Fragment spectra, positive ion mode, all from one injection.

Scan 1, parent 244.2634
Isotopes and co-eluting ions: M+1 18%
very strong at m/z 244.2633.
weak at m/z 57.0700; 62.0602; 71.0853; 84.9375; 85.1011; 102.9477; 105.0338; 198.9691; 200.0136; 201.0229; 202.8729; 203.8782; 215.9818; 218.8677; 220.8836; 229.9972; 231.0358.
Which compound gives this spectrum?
Ion C15H34NO+, likely [M+H]+ of C15H33NO; structure open. RT 16.4 min. Collision energy 32.

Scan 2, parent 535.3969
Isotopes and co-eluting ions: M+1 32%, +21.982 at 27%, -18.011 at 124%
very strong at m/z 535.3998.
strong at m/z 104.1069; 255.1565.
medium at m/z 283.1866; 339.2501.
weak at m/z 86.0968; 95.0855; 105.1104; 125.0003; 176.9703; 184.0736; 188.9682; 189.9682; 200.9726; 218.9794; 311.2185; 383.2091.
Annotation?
Fragments with one fitting formula: 104.1069 C5H14NO+, 86.0968 C5H12N+. Formula: undetermined. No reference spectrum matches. RT 16.4 min. Collision energy 32.

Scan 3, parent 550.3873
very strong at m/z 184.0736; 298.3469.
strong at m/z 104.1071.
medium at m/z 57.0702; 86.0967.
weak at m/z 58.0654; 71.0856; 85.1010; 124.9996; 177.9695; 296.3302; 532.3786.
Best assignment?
Ion formula probably C28H57NO7P+. Likely class: Glycerophospholipids. The spectrum may be mixed. RT 16.4 min. Collision energy 32.
Peak assignments: m/z 57.0702 C4H9+ | m/z 58.0654 C3H8N+ | m/z 71.0856 C5H11+ | m/z 85.1010 C6H13+ | m/z 86.0967 C5H12N+ | m/z 104.1071 C5H14NO+ | m/z 124.9996 C2H6O4P+ | m/z 184.0736 C5H15NO4P+ | m/z 298.3469 C20H44N+ | m/z 532.3786 C28H55NO6P+ (loss of H2O)

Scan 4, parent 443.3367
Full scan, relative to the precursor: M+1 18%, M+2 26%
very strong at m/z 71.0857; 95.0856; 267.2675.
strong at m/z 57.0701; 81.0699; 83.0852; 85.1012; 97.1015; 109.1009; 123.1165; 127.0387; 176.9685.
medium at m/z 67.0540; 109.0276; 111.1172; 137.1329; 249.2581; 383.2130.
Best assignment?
Ion formula probably C25H47O6+. RT 16.4 min. Collision energy 32.
Peak assignments: m/z 57.0701 C4H9+ | m/z 67.0540 C5H7+ | m/z 71.0857 C5H11+ | m/z 81.0699 C6H9+ | m/z 83.0852 C6H11+ | m/z 85.1012 C6H13+ | m/z 95.0856 C7H11+ | m/z 97.1015 C7H13+ | m/z 109.0276 C6H5O2+ | m/z 109.1009 C8H13+ | m/z 111.1172 C8H15+ | m/z 123.1165 C9H15+ | m/z 127.0387 C6H7O3+ | m/z 137.1329 C10H17+ | m/z 249.2581 C18H33+ | m/z 267.2675 C18H35O+

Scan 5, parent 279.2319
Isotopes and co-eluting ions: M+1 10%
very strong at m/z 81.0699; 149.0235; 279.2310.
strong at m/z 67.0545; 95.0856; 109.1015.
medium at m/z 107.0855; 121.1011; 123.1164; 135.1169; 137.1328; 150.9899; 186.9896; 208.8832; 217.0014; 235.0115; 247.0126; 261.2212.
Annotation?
Composition C18H31O2+; not identified further. Likely class: Fatty Acyls. RT 16.4 min. Collision energy 32.
Peak assignments: m/z 67.0545 C5H7+ | m/z 81.0699 C6H9+ | m/z 95.0856 C7H11+ | m/z 107.0855 C8H11+ | m/z 109.1015 C8H13+ | m/z 121.1011 C9H13+ | m/z 123.1164 C9H15+ | m/z 135.1169 C10H15+ | m/z 137.1328 C10H17+ | m/z 261.2212 C18H29O+ (loss of H2O) | m/z 279.2310 precursor

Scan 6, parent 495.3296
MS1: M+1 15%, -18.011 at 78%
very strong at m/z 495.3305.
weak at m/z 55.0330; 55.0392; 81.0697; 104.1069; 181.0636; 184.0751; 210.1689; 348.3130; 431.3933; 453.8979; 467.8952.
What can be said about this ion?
Fragments with one fitting formula: 104.1069 C5H14NO+, 81.0697 C6H9+. Formula: undetermined. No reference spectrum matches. RT 16.4 min. Collision energy 32.

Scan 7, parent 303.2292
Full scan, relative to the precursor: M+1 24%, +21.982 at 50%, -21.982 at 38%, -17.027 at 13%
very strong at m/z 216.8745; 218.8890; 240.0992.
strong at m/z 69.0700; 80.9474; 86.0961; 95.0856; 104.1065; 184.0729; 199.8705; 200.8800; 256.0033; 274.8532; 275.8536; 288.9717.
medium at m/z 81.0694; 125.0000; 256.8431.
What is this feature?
Fragments with one fitting formula: 95.0856 C7H11+, 86.0961 C5H12N+, 69.0700 C5H9+. Formula: undetermined. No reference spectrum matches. RT 16.4 min. Collision energy 32.

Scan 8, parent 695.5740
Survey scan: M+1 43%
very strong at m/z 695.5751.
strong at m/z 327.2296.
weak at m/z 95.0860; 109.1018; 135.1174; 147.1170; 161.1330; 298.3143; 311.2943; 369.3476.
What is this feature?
Probably CE 20:4, C47H76O2, as [M+Na]+. RT 16.4 min. Collision energy 32.
Peak assignments: m/z 95.0860 C7H11+ | m/z 109.1018 C8H13+ | m/z 135.1174 C10H15+ | m/z 147.1170 C11H15+ | m/z 161.1330 C12H17+ | m/z 311.2943 C20H39O2+ | m/z 327.2296 C20H32NaO2+ | m/z 695.5751 precursor

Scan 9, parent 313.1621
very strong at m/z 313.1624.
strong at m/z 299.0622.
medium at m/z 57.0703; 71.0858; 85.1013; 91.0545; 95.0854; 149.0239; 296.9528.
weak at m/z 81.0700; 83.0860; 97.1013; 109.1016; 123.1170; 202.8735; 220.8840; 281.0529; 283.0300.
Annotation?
Fragments with one fitting formula: 123.1170 C9H15+, 109.1016 C8H13+, 97.1013 C7H13+, 95.0854 C7H11+, 91.0545 C7H7+, 85.1013 C6H13+, 83.0860 C6H11+, 81.0700 C6H9+, 71.0858 C5H11+, 57.0703 C4H9+. Formula: undetermined. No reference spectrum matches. The spectrum may be mixed. RT 16.4 min. Collision energy 32.

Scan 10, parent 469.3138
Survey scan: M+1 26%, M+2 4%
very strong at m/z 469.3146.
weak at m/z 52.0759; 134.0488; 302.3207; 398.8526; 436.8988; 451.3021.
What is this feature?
Composition C24H46NaO7+; not identified further. Another ion of the same compound would help confirm this. RT 16.4 min. Collision energy 32.

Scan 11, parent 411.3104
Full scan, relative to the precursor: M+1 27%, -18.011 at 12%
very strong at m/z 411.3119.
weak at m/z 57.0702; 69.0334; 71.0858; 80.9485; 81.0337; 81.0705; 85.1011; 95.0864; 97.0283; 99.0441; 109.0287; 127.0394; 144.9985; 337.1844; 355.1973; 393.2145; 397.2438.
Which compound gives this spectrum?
Ion formula probably C24H43O5+. RT 16.4 min. Collision energy 32.
Peak assignments: m/z 57.0702 C4H9+ | m/z 69.0334 C4H5O+ | m/z 71.0858 C5H11+ | m/z 81.0337 C5H5O+ | m/z 81.0705 C6H9+ | m/z 85.1011 C6H13+ | m/z 95.0864 C7H11+ | m/z 97.0283 C5H5O2+ | m/z 99.0441 C5H7O2+ | m/z 109.0287 C6H5O2+ | m/z 127.0394 C6H7O3+ | m/z 411.3119 precursor

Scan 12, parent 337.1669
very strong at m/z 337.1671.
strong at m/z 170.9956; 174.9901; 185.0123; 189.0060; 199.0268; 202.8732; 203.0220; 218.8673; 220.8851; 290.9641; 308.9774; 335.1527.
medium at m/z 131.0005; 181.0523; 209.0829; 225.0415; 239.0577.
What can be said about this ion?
Likely metal adduct ion. A better scan would help confirm this. The spectrum may be mixed. RT 16.4 min. Collision energy 32.

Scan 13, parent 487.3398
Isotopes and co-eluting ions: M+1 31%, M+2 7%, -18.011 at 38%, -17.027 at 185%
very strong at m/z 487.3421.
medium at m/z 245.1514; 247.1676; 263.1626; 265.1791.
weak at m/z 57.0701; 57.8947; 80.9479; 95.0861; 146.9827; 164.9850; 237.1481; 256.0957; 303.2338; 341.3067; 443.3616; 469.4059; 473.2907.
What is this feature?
Ion formula probably C28H48NaO5+. RT 16.5 min. Collision energy 32.
Peak assignments: m/z 57.0701 C4H9+ | m/z 95.0861 C7H11+ | m/z 237.1481 C14H21O3+ | m/z 245.1514 C14H22NaO2+ | m/z 247.1676 C14H24NaO2+ | m/z 263.1626 C14H24NaO3+ | m/z 265.1791 C16H25O3+ | m/z 487.3421 precursor

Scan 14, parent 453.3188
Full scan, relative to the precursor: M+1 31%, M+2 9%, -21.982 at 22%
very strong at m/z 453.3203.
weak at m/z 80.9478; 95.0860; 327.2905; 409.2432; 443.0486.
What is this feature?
Composition C24H46NaO6+; not identified further. Another ion of the same compound would help confirm this. RT 16.5 min. Collision energy 32.

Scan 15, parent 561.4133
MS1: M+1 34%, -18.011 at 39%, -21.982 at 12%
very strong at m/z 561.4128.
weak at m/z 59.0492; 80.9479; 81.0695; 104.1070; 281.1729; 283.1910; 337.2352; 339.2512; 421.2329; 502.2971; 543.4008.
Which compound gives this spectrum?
Ion formula probably C32H58NaO6+. A better scan would help confirm this. RT 16.5 min. Collision energy 32.
Peak assignments: m/z 59.0492 C3H7O+ | m/z 81.0695 C6H9+ | m/z 281.1729 C14H26NaO4+ | m/z 283.1910 C16H27O4+ | m/z 337.2352 C18H34NaO4+ | m/z 339.2512 C18H36NaO4+ | m/z 543.4008 C32H56NaO5+ (loss of H2O) | m/z 561.4128 precursor

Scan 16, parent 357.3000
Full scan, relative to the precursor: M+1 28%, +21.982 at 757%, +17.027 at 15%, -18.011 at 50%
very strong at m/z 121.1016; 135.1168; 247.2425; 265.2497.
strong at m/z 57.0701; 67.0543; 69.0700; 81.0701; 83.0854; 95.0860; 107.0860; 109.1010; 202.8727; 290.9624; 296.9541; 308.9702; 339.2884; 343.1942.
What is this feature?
Fragments with one fitting formula: 135.1168 C10H15+, 121.1016 C9H13+, 109.1010 C8H13+, 107.0860 C8H11+, 95.0860 C7H11+, 83.0854 C6H11+, 81.0701 C6H9+, 69.0700 C5H9+, 67.0543 C5H7+, 57.0701 C4H9+. Formula: undetermined. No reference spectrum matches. RT 16.5 min. Collision energy 32.

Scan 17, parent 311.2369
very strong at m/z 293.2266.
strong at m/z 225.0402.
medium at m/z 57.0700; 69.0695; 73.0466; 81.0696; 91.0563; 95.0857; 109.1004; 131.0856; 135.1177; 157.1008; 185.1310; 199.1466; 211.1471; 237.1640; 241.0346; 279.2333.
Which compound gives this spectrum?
Ion formula probably C22H31O+. The spectrum may be mixed. RT 16.5 min. Collision energy 32.
Peak assignments: m/z 57.0700 C4H9+ | m/z 69.0695 C5H9+ | m/z 81.0696 C6H9+ | m/z 95.0857 C7H11+ | m/z 109.1004 C8H13+ | m/z 131.0856 C10H11+ | m/z 135.1177 C10H15+ | m/z 157.1008 C12H13+ | m/z 237.1640 C18H21+ (loss of C4H10O) | m/z 293.2266 C22H29+ (loss of H2O)
Ranked candidates: CC12CCC(O)CC1CCC1C2CCC23CC=CC(=O)C2CCC13 as [M+H-H2O]+ 15% | CC12CCC(O)CC1CCC1C2CCC23C(=O)C=CCC2CCC13 as [M+H-H2O]+ 11% | CC12CCC(O)CC1CCC1C2CCC23C=CC(=O)CC2CCC13 as [M+H-H2O]+ 8% | C#CC1C2=CCC3C4CCC(=O)C4(C)CCC3C2(C)CCC1C as [M+H]+ 7% | CC12CCC(O)CC1CCC1C2CCC23CC(=O)C=CC2CCC13 as [M+H-H2O]+ 5% | something else 54%

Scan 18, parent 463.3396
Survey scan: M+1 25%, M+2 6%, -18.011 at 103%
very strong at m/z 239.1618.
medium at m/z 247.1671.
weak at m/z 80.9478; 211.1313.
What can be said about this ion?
Tentative formulas, best first: C26H48NaO5+ (score 0.15, explains 66%). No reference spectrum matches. RT 16.5 min. Collision energy 32.

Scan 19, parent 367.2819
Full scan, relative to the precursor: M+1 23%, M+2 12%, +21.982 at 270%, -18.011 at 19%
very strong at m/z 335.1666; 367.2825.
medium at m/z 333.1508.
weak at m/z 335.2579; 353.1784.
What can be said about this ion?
Composition C20H40NaO4+; not identified further. Another ion of the same compound would help confirm this. Some main peaks are unassigned, so the spectrum may be mixed. RT 16.5 min. Collision energy 32.

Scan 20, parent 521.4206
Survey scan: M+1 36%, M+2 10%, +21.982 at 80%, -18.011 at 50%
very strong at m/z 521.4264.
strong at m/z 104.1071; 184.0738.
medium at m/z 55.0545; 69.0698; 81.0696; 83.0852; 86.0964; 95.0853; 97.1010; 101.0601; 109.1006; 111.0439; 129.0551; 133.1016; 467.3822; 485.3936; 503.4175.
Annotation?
Fragments with one fitting formula: 133.1016 C10H13+, 129.0551 C6H9O3+, 111.0439 C6H7O2+, 104.1071 C5H14NO+, 101.0601 C5H9O2+, 97.1010 C7H13+, 95.0853 C7H11+, 86.0964 C5H12N+, 83.0852 C6H11+, 81.0696 C6H9+, 69.0698 C5H9+, 55.0545 C4H7+. Formula: undetermined. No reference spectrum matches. RT 16.5 min. Collision energy 32.

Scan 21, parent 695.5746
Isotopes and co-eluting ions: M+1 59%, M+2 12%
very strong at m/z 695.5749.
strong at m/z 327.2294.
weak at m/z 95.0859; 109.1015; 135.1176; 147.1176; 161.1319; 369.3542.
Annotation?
Probably CE 20:4, C47H76O2, as [M+Na]+. RT 16.5 min. Collision energy 32.
Peak assignments: m/z 95.0859 C7H11+ | m/z 109.1015 C8H13+ | m/z 135.1176 C10H15+ | m/z 147.1176 C11H15+ | m/z 161.1319 C12H17+ | m/z 327.2294 C20H32NaO2+ | m/z 695.5749 precursor

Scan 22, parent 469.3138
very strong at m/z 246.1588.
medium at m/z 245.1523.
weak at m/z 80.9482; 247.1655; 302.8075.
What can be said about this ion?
Ion C24H46NaO7+, likely [M+Na]+ of C24H46O7; structure open. Another ion of the same compound would help confirm this. The spectrum may be mixed. RT 16.5 min. Collision energy 32.

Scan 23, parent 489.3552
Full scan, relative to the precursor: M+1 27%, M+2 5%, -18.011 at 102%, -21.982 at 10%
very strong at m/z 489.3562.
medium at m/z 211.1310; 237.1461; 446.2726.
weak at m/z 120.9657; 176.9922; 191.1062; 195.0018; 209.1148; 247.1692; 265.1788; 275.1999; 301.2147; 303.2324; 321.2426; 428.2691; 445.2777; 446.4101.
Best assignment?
Ion formula probably C28H50NaO5+. A better scan would help confirm this. RT 16.5 min. Collision energy 32.
Peak assignments: m/z 191.1062 C12H15O2+ | m/z 209.1148 C10H18NaO3+ | m/z 211.1310 C10H20NaO3+ | m/z 237.1461 C12H22NaO3+ | m/z 247.1692 C16H23O2+ | m/z 275.1999 C18H27O2+ | m/z 301.2147 C18H30NaO2+ | m/z 303.2324 C20H31O2+ | m/z 321.2426 C20H33O3+ | m/z 489.3562 precursor

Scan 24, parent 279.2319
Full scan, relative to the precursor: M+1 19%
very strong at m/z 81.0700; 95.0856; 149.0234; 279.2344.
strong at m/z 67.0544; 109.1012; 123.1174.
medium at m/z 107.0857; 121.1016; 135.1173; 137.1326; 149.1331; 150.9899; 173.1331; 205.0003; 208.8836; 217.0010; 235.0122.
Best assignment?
Fragments with one fitting formula: 149.1331 C11H17+, 137.1326 C10H17+, 135.1173 C10H15+, 123.1174 C9H15+, 121.1016 C9H13+, 109.1012 C8H13+, 107.0857 C8H11+, 95.0856 C7H11+, 81.0700 C6H9+, 67.0544 C5H7+. Formula: undetermined. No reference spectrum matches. RT 16.5 min. Collision energy 32.

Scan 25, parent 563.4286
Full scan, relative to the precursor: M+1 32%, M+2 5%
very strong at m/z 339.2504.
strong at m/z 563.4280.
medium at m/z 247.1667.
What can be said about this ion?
Ion formula probably C32H60NaO6+. RT 16.5 min. Collision energy 32.
Peak assignments: m/z 247.1667 C14H24NaO2+ | m/z 339.2504 C18H36NaO4+ | m/z 563.4280 precursor

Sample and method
Source: Homo sapiens
MS platform: Thermo Q Exactive HF-X Orbitrap
Study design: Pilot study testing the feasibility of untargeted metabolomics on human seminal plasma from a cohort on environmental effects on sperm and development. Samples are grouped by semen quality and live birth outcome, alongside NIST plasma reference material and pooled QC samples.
Material: NIST SRM 1950 blood plasma
Run type: standard
Run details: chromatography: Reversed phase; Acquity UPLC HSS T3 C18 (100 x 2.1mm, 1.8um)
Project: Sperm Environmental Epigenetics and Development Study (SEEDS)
